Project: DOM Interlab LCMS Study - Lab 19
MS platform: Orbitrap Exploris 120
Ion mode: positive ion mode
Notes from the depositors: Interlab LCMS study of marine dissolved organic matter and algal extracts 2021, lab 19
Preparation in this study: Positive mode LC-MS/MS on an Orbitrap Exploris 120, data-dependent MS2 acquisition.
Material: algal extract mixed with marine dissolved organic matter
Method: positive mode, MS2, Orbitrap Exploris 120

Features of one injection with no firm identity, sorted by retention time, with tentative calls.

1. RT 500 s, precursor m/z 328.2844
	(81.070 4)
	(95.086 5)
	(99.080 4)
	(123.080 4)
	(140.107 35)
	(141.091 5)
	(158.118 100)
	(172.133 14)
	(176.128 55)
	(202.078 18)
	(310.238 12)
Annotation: C19H38NO3+; most likely C19H37NO3 as [M+H]+. No structure assigned. (p = 0.83).
Peak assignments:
  m/z 81.070 C6H9+
  m/z 95.086 C7H11+
  m/z 99.080 C6H11O+
  m/z 140.107 C8H14NO+
  m/z 141.091 C8H13O2+
  m/z 158.118 C8H16NO2+
  m/z 172.133 C9H18NO2+
  m/z 176.128 C8H18NO3+

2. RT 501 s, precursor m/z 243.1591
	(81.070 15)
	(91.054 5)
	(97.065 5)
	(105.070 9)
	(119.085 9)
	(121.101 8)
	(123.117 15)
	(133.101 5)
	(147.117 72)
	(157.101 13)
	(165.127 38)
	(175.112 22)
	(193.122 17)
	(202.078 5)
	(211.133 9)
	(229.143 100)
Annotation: A weak lead: FA 12:2;O2 methyl ester, C13H22O4, [M+H]+. (p = 0.55).
Peak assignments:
  m/z 81.070 C6H9+
  m/z 91.054 C7H7+
  m/z 97.065 C6H9O+
  m/z 105.070 C8H9+
  m/z 119.085 C9H11+
  m/z 133.101 C10H13+
  m/z 147.117 C11H15+ (loss of C2H8O4)
  m/z 157.101 C12H13+ (loss of CH10O4)
  m/z 165.127 C11H17O+ (loss of C2H6O3)
  m/z 175.112 C12H15O+ (loss of CH8O3)
  m/z 193.122 C12H17O2+ (loss of CH6O2)
  m/z 211.133 C12H19O3+ (loss of CH4O)
  m/z 229.143 C12H21O4+ (loss of CH2)

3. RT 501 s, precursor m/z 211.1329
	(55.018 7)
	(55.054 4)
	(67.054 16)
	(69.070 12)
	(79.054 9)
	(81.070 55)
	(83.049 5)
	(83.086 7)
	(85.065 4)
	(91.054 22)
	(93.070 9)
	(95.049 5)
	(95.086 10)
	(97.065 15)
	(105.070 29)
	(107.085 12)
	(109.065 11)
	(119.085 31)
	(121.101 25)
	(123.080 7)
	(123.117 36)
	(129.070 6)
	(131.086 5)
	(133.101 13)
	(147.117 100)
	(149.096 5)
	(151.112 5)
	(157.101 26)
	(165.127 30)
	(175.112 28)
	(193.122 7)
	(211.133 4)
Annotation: A weak lead: FA 12:2;O2, C12H20O4, [M+H-H2O]+. (p = 0.50).
Peak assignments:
  m/z 55.018 C3H3O+
  m/z 55.054 C4H7+
  m/z 67.054 C5H7+
  m/z 69.070 C5H9+
  m/z 79.054 C6H7+
  m/z 81.070 C6H9+
  m/z 83.049 C5H7O+
  m/z 83.086 C6H11+
  m/z 85.065 C5H9O+
  m/z 91.054 C7H7+
  m/z 93.070 C7H9+
  m/z 95.049 C6H7O+
  m/z 95.086 C7H11+
  m/z 97.065 C6H9O+
  m/z 105.070 C8H9+
  m/z 107.085 C8H11+
  m/z 109.065 C7H9O+
  m/z 119.085 C9H11+ (loss of C3H8O3)
  m/z 129.070 C10H9+ (loss of C2H10O3)
  m/z 131.086 C10H11+ (loss of C2H8O3)
  m/z 133.101 C10H13+ (loss of C2H6O3)
  m/z 147.117 C11H15+ (loss of CH2O2 + H2O)
  m/z 149.096 C10H13O+ (loss of C2H6O2)
  m/z 151.112 C10H15O+ (loss of C2H4O2)
  m/z 157.101 C12H13+ (loss of 3 H2O)
  m/z 165.127 C11H17O+ (loss of CH2O2)
  m/z 175.112 C12H15O+ (loss of 2 H2O)
  m/z 193.122 C12H17O2+ (loss of H2O)
  m/z 211.133 C12H19O3+ (precursor)

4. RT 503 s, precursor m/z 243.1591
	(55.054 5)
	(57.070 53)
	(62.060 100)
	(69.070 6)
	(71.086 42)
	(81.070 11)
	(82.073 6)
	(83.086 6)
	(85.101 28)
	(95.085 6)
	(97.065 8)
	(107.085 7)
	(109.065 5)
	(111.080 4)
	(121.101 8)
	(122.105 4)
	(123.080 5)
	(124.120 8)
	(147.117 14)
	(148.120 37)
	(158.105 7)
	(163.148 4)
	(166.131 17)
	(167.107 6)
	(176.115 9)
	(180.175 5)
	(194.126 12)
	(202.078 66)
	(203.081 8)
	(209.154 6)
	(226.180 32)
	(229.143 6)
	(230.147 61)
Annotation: The ion is C13H23O4+. This scan alone may not settle the call. Much of the strong signal is not assigned to this ion.

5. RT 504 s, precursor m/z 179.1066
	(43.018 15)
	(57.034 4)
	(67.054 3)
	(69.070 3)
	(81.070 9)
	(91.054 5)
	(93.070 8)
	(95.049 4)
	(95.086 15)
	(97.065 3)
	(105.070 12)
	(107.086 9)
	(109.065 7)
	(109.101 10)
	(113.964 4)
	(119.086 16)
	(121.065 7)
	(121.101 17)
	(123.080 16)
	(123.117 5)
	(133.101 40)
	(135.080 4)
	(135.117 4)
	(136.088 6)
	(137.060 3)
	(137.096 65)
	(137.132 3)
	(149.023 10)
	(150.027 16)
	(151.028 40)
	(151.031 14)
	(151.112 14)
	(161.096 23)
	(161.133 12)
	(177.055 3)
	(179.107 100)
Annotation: C11H15O2+; most likely C11H14O2 as [M+H]+. No structure assigned. Likely class: Organooxygen compounds. (p = 0.79).
Possible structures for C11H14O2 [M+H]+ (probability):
  3-acetyl-2,4,4-trimethylcyclohexa-2,5-dien-1-one, CC(=O)C1=C(C)C(=O)C=CC1(C)C: 0.16
  2,6-dimethyl-6-(2-oxopropyl)cyclohexa-2,4-dien-1-one, CC(=O)CC1(C)C=CC=C(C)C1=O: 0.10
  5-acetyl-4,6,6-trimethylcyclohexa-2,4-dien-1-one, CC(=O)C1=C(C)C=CC(=O)C1(C)C: 0.07
  other: 0.67
Peak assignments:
  m/z 43.018 C2H3O+
  m/z 57.034 C3H5O+
  m/z 67.054 C5H7+
  m/z 69.070 C5H9+
  m/z 81.070 C6H9+ (loss of C5H6O2)
  m/z 91.054 C7H7+ (loss of C4H8O2)
  m/z 93.070 C7H9+ (loss of C4H6O2)
  m/z 95.049 C6H7O+ (loss of C5H8O)
  m/z 95.086 C7H11+ (loss of C4H4O2)
  m/z 97.065 C6H9O+ (loss of C5H6O)
  m/z 105.070 C8H9+ (loss of C3H6O2)
  m/z 107.086 C8H11+ (loss of C3H4O2)
  m/z 109.065 C7H9O+ (loss of C4H6O)
  m/z 109.101 C8H13+ (loss of C3H2O2)
  m/z 119.086 C9H11+ (loss of C2H4O2)
  m/z 121.065 C8H9O+ (loss of C3H6O)
  m/z 133.101 C10H13+ (loss of CH2O2)
  m/z 135.080 C9H11O+ (loss of C2H4O)
  m/z 135.117 C10H15+ (loss of CO2)
  m/z 137.060 C8H9O2+ (loss of C3H6)
  m/z 151.112 C10H15O+ (loss of CO)
  m/z 161.096 C11H13O+ (loss of H2O)
  m/z 179.107 C11H15O2+ (precursor)

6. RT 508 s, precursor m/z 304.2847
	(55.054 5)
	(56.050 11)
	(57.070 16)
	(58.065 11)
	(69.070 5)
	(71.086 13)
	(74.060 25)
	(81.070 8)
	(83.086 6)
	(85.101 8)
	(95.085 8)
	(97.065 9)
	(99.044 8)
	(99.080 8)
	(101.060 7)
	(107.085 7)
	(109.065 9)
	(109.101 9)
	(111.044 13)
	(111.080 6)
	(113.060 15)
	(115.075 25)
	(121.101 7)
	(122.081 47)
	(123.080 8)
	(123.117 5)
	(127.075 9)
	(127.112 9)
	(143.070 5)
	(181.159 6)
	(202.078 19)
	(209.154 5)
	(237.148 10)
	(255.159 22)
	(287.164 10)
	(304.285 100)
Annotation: Best ion formula, uncertain: C17H38NO3+. (p = 0.62).
Peak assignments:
  m/z 55.054 C4H7+
  m/z 56.050 C3H6N+
  m/z 57.070 C4H9+
  m/z 58.065 C3H8N+
  m/z 69.070 C5H9+
  m/z 71.086 C5H11+
  m/z 74.060 C3H8NO+
  m/z 81.070 C6H9+
  m/z 83.086 C6H11+
  m/z 85.101 C6H13+
  m/z 95.085 C7H11+
  m/z 97.065 C6H9O+
  m/z 99.044 C5H7O2+
  m/z 99.080 C6H11O+
  m/z 101.060 C5H9O2+
  m/z 107.085 C8H11+
  m/z 109.065 C7H9O+
  m/z 109.101 C8H13+
  m/z 111.080 C7H11O+
  m/z 113.060 C6H9O2+
  m/z 115.075 C6H11O2+
  m/z 122.081 C4H12NO3+
  m/z 127.075 C7H11O2+
  m/z 127.112 C8H15O+
  m/z 304.285 C17H38NO3+ (precursor)

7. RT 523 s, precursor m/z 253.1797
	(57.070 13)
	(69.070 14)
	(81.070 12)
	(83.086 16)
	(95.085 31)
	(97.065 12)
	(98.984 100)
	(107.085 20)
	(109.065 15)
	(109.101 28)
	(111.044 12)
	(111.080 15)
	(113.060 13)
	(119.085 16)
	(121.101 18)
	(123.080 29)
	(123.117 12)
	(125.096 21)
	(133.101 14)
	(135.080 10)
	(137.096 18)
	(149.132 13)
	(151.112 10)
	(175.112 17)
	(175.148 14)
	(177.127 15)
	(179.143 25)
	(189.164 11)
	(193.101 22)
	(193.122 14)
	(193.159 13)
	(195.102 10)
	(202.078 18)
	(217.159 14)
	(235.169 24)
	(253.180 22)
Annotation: The ion is C15H25O3+. (p = 1.00).
Peak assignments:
  m/z 57.070 C4H9+
  m/z 69.070 C5H9+
  m/z 81.070 C6H9+
  m/z 83.086 C6H11+
  m/z 95.085 C7H11+
  m/z 97.065 C6H9O+
  m/z 107.085 C8H11+
  m/z 109.065 C7H9O+
  m/z 109.101 C8H13+
  m/z 111.044 C6H7O2+
  m/z 111.080 C7H11O+
  m/z 113.060 C6H9O2+
  m/z 119.085 C9H11+
  m/z 125.096 C8H13O+
  m/z 133.101 C10H13+
  m/z 135.080 C9H11O+
  m/z 149.132 C11H17+
  m/z 151.112 C10H15O+
  m/z 175.112 C12H15O+ (loss of C3H10O2)
  m/z 175.148 C13H19+ (loss of C2H6O3)
  m/z 177.127 C12H17O+ (loss of C3H8O2)
  m/z 179.143 C12H19O+ (loss of C3H6O2)
  m/z 189.164 C14H21+ (loss of CH2O2 + H2O)
  m/z 193.122 C12H17O2+ (loss of C3H8O)
  m/z 193.159 C13H21O+ (loss of C2H4O2)
  m/z 195.102 C11H15O3+ (loss of C4H10)
  m/z 217.159 C15H21O+ (loss of 2 H2O)
  m/z 235.169 C15H23O2+ (loss of H2O)
  m/z 253.180 C15H25O3+ (precursor)

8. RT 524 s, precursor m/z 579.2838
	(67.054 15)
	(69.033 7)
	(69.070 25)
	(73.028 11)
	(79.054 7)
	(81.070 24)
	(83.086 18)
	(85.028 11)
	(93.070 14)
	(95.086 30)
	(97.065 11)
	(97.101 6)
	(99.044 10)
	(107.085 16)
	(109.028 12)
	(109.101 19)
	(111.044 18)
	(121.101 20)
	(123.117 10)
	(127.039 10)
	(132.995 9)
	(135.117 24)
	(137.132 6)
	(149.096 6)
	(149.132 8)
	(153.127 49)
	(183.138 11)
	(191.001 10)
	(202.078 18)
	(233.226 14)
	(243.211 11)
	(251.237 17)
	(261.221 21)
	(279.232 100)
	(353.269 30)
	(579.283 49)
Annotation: Ranked ion formulas (unconfirmed): C27H47O11S+ (score 0.78, explains 100%); C27H49O9P2+ (score 0.16, explains 100%). The first would be C27H46O11S as [M+H]+. If C27H47O11S+: fragments: 353.269 C21H37O4+, 279.232 C18H31O2+, 261.221 C18H29O+, 251.237 C17H31O+, 243.211 C18H27+, 233.226 C17H29+, 191.001 C6H7O5S+, 183.138 C11H19O2+, 153.127 C10H17O+, 149.132 C11H17+, 149.096 C10H13O+, 137.132 C10H17+, 135.117 C10H15+, 132.995 C4H5O3S+, 127.039 C6H7O3+, 111.044 C6H7O2+, 109.101 C8H13+, 109.028 C6H5O2+, 107.085 C8H11+, 99.044 C5H7O2+, 97.101 C7H13+, 97.065 C6H9O+, 95.086 C7H11+, 93.070 C7H9+, 85.028 C4H5O2+, 83.086 C6H11+, 81.070 C6H9+, 79.054 C6H7+, 73.028 C3H5O2+, 69.070 C5H9+, 69.033 C4H5O+, 67.054 C5H7+.

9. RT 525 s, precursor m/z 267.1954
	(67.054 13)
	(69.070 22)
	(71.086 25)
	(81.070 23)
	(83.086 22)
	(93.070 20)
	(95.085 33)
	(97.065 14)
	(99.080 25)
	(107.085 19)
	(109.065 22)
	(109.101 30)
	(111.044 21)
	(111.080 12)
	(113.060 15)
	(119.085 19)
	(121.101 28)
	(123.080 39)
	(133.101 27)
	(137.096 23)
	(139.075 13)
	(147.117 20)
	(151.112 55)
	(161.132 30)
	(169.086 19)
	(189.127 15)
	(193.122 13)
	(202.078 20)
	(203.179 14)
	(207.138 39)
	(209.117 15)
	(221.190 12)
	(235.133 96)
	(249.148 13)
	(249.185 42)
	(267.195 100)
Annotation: The ion is C16H27O3+. (p = 1.00).
Peak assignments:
  m/z 67.054 C5H7+
  m/z 69.070 C5H9+
  m/z 71.086 C5H11+
  m/z 81.070 C6H9+
  m/z 83.086 C6H11+
  m/z 93.070 C7H9+
  m/z 95.085 C7H11+
  m/z 97.065 C6H9O+
  m/z 99.080 C6H11O+
  m/z 107.085 C8H11+
  m/z 109.065 C7H9O+
  m/z 109.101 C8H13+
  m/z 111.044 C6H7O2+
  m/z 111.080 C7H11O+
  m/z 113.060 C6H9O2+
  m/z 119.085 C9H11+
  m/z 133.101 C10H13+
  m/z 139.075 C8H11O2+
  m/z 147.117 C11H15+
  m/z 151.112 C10H15O+
  m/z 161.132 C12H17+
  m/z 169.086 C9H13O3+ (loss of C7H14)
  m/z 189.127 C13H17O+ (loss of C3H10O2)
  m/z 193.122 C12H17O2+ (loss of C4H10O)
  m/z 203.179 C15H23+ (loss of CH2O2 + H2O)
  m/z 207.138 C13H19O2+ (loss of C3H8O)
  m/z 209.117 C12H17O3+ (loss of C4H10)
  m/z 221.190 C15H25O+ (loss of CH2O2)
  m/z 249.185 C16H25O2+ (loss of H2O)
  m/z 267.195 C16H27O3+ (precursor)

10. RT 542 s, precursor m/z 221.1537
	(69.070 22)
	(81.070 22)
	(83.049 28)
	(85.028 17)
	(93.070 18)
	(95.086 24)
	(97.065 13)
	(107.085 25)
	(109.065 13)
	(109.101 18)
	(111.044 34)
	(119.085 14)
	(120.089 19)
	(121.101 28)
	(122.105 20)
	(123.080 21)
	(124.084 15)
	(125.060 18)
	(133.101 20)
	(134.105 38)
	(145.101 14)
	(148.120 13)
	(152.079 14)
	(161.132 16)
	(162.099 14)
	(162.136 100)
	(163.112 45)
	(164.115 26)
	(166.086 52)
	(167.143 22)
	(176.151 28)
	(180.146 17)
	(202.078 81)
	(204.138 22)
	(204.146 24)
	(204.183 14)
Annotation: Best ion formula, uncertain: C14H21O2+. Much of the strong signal is not assigned to this ion.

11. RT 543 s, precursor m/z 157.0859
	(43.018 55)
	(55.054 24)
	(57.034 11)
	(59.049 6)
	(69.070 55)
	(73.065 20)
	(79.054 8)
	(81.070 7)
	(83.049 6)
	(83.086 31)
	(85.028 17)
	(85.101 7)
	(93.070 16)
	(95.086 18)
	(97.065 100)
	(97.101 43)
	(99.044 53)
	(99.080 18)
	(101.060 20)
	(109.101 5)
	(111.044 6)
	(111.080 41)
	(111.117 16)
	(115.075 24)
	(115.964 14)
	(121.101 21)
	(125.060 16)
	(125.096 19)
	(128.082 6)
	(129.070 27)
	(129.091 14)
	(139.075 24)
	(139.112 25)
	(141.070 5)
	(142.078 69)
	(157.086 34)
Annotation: C8H13O3+; most likely C8H12O3 as [M+H]+. No structure assigned. (p = 0.73).
Peak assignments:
  m/z 43.018 C2H3O+
  m/z 55.054 C4H7+
  m/z 57.034 C3H5O+
  m/z 59.049 C3H7O+ (loss of C5H6O2)
  m/z 69.070 C5H9+ (loss of C3H4O3)
  m/z 73.065 C4H9O+ (loss of C4H4O2)
  m/z 79.054 C6H7+ (loss of C2H6O3)
  m/z 81.070 C6H9+ (loss of C2H4O3)
  m/z 83.049 C5H7O+ (loss of C3H6O2)
  m/z 83.086 C6H11+ (loss of C2H2O3)
  m/z 85.028 C4H5O2+ (loss of C4H8O)
  m/z 85.101 C6H13+ (loss of C2O3)
  m/z 93.070 C7H9+ (loss of CH2O2 + H2O)
  m/z 95.086 C7H11+ (loss of CH2O3)
  m/z 97.065 C6H9O+ (loss of C2H4O2)
  m/z 99.044 C5H7O2+ (loss of C3H6O)
  m/z 99.080 C6H11O+ (loss of C2H2O2)
  m/z 101.060 C5H9O2+ (loss of C3H4O)
  m/z 111.044 C6H7O2+ (loss of C2H6O)
  m/z 111.080 C7H11O+ (loss of CH2O2)
  m/z 115.075 C6H11O2+ (loss of C2H2O)
  m/z 125.060 C7H9O2+ (loss of CH4O)
  m/z 129.091 C7H13O2+ (loss of CO)
  m/z 139.075 C8H11O2+ (loss of H2O)
  m/z 157.086 C8H13O3+ (precursor)

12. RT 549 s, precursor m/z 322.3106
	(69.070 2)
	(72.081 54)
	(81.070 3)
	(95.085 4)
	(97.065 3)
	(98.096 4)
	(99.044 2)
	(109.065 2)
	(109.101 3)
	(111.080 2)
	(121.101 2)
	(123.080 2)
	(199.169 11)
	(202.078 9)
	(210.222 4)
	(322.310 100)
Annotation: Best ion formula, uncertain: C21H40NO+. (p = 0.69).
Peak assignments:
  m/z 69.070 C5H9+
  m/z 72.081 C4H10N+
  m/z 81.070 C6H9+
  m/z 95.085 C7H11+
  m/z 97.065 C6H9O+
  m/z 98.096 C6H12N+
  m/z 109.065 C7H9O+
  m/z 109.101 C8H13+
  m/z 111.080 C7H11O+
  m/z 210.222 C14H28N+
  m/z 322.310 C21H40NO+ (precursor)

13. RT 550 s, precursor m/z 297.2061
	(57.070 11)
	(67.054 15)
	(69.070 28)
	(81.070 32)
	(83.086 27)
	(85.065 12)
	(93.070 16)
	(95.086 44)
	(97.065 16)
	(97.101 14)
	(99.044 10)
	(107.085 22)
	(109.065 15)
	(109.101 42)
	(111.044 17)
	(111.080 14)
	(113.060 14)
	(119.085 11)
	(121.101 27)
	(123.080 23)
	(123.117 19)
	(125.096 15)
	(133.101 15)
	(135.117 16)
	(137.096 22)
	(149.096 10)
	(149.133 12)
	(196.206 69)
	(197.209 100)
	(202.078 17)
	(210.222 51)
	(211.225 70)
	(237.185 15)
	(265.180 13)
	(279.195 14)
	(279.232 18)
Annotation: Best ion formula, uncertain: C17H29O4+. (p = 0.60).
Possible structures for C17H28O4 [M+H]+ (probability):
  10-Deoxymethynolide, CCC1OC(=O)C(C)C(O)C(C)CC(C)C(=O)C=CC1C: 0.31
  COC(=O)OCC(C)=CCCC(C)=CCC(C)(C)C(C)=O: 0.05
  other: 0.64
Peak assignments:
  m/z 57.070 C4H9+
  m/z 67.054 C5H7+
  m/z 69.070 C5H9+
  m/z 81.070 C6H9+
  m/z 83.086 C6H11+
  m/z 85.065 C5H9O+
  m/z 93.070 C7H9+
  m/z 95.086 C7H11+
  m/z 97.065 C6H9O+
  m/z 97.101 C7H13+
  m/z 99.044 C5H7O2+
  m/z 107.085 C8H11+
  m/z 109.065 C7H9O+
  m/z 109.101 C8H13+
  m/z 111.044 C6H7O2+
  m/z 111.080 C7H11O+
  m/z 113.060 C6H9O2+
  m/z 119.085 C9H11+
  m/z 125.096 C8H13O+
  m/z 133.101 C10H13+
  m/z 135.117 C10H15+
  m/z 149.096 C10H13O+
  m/z 149.133 C11H17+
  m/z 237.185 C15H25O2+ (loss of C2H4O2)
  m/z 265.180 C16H25O3+ (loss of CH4O)
  m/z 279.195 C17H27O3+ (loss of H2O)

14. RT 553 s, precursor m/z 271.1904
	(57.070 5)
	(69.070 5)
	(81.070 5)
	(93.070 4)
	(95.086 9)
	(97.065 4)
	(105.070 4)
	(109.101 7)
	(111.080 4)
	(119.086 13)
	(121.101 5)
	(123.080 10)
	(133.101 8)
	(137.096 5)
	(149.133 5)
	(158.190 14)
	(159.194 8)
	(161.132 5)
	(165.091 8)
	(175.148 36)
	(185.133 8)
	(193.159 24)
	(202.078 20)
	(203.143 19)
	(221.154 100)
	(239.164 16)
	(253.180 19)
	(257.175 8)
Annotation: A weak lead: FA 14:2;O2 methyl ester, C15H26O4, [M+H]+. (p = 0.52).
Peak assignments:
  m/z 57.070 C4H9+
  m/z 69.070 C5H9+
  m/z 81.070 C6H9+
  m/z 93.070 C7H9+
  m/z 95.086 C7H11+
  m/z 97.065 C6H9O+
  m/z 105.070 C8H9+
  m/z 109.101 C8H13+
  m/z 111.080 C7H11O+
  m/z 119.086 C9H11+
  m/z 133.101 C10H13+
  m/z 149.133 C11H17+
  m/z 161.132 C12H17+
  m/z 175.148 C13H19+ (loss of C2H8O4)
  m/z 185.133 C14H17+ (loss of CH10O4)
  m/z 193.159 C13H21O+ (loss of C2H6O3)
  m/z 203.143 C14H19O+ (loss of CH8O3)
  m/z 221.154 C14H21O2+ (loss of CH6O2)
  m/z 239.164 C14H23O3+ (loss of CH4O)
  m/z 253.180 C15H25O3+ (loss of H2O)
  m/z 257.175 C14H25O4+ (loss of CH2)

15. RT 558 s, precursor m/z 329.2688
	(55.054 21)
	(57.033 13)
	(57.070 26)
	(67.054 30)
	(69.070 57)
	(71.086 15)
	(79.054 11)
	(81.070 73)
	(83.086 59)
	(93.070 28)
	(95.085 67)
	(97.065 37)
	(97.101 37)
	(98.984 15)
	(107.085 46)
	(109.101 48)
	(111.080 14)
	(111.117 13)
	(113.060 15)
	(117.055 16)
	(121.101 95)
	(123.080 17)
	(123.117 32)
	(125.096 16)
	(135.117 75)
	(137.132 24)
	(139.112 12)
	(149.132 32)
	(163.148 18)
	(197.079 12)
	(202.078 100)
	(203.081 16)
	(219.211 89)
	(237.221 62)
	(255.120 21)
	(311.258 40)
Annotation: The ion is C19H37O4+. Likely class: Glycerolipids. (p = 1.00).
Peak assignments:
  m/z 55.054 C4H7+
  m/z 57.033 C3H5O+
  m/z 57.070 C4H9+
  m/z 67.054 C5H7+
  m/z 69.070 C5H9+
  m/z 71.086 C5H11+
  m/z 79.054 C6H7+
  m/z 81.070 C6H9+
  m/z 83.086 C6H11+
  m/z 93.070 C7H9+
  m/z 95.085 C7H11+
  m/z 97.065 C6H9O+
  m/z 97.101 C7H13+
  m/z 107.085 C8H11+
  m/z 109.101 C8H13+
  m/z 111.080 C7H11O+
  m/z 111.117 C8H15+
  m/z 113.060 C6H9O2+
  m/z 117.055 C5H9O3+
  m/z 125.096 C8H13O+
  m/z 135.117 C10H15+
  m/z 137.132 C10H17+
  m/z 139.112 C9H15O+
  m/z 149.132 C11H17+
  m/z 163.148 C12H19+
  m/z 219.211 C16H27+
  m/z 237.221 C16H29O+ (loss of C3H8O3)
  m/z 311.258 C19H35O3+ (loss of H2O)

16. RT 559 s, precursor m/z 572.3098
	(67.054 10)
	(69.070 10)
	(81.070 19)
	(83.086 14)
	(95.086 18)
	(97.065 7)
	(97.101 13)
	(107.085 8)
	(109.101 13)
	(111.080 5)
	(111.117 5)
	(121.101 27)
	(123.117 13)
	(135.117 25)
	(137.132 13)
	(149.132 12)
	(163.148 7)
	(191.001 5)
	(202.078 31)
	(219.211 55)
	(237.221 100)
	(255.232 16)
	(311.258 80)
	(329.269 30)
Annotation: Likely the lipid SQMG 16:1 (C25H46O11S, [M+NH4]+). (p = 0.78).
Peak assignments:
  m/z 67.054 C5H7+
  m/z 69.070 C5H9+
  m/z 81.070 C6H9+
  m/z 83.086 C6H11+
  m/z 95.086 C7H11+
  m/z 97.065 C6H9O+
  m/z 97.101 C7H13+
  m/z 107.085 C8H11+
  m/z 109.101 C8H13+
  m/z 111.080 C7H11O+
  m/z 111.117 C8H15+
  m/z 135.117 C10H15+
  m/z 137.132 C10H17+
  m/z 149.132 C11H17+
  m/z 163.148 C12H19+
  m/z 191.001 C6H7O5S+
  m/z 219.211 C16H27+
  m/z 237.221 C16H29O+
  m/z 255.232 C16H31O2+
  m/z 311.258 C19H35O3+
  m/z 329.269 C19H37O4+
